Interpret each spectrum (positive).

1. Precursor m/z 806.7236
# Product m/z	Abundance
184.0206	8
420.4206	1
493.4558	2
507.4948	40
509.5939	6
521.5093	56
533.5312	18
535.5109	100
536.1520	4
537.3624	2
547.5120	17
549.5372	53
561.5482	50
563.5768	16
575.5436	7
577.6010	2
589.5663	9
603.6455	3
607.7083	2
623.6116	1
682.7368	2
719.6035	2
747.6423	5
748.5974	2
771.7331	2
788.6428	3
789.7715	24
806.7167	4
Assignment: Tentative composition C50H96NO6+. This scan alone may not settle the call. Elutes at 65.3 min.

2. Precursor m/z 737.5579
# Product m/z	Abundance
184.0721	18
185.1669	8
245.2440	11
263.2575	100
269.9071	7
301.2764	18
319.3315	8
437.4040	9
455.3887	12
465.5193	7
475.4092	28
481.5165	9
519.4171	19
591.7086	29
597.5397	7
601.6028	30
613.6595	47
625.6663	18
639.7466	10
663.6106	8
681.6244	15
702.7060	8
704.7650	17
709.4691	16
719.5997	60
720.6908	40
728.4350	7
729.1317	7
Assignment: Tentative composition C42H78N2O6P+. This scan alone may not settle the call. Some main peaks are unassigned, so the spectrum may be mixed. Elutes at 65.4 min.

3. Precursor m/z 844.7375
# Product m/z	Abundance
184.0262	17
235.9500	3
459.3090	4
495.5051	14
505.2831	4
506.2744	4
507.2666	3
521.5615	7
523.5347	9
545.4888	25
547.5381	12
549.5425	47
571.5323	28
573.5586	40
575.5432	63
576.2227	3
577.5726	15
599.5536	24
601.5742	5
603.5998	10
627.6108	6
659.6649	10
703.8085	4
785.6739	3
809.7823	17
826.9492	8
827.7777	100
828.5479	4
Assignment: Tentative composition C53H98NO6+. Elutes at 65.5 min.

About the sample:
Sample origin: Homo sapiens
Instrument: LTQ Orbitrap Velos
Preparation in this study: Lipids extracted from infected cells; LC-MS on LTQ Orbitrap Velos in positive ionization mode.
Time: 60 h post-infection
Dose: MOI 5
Treatment: mock infection
Material: cells
Strain: 2B4
Method: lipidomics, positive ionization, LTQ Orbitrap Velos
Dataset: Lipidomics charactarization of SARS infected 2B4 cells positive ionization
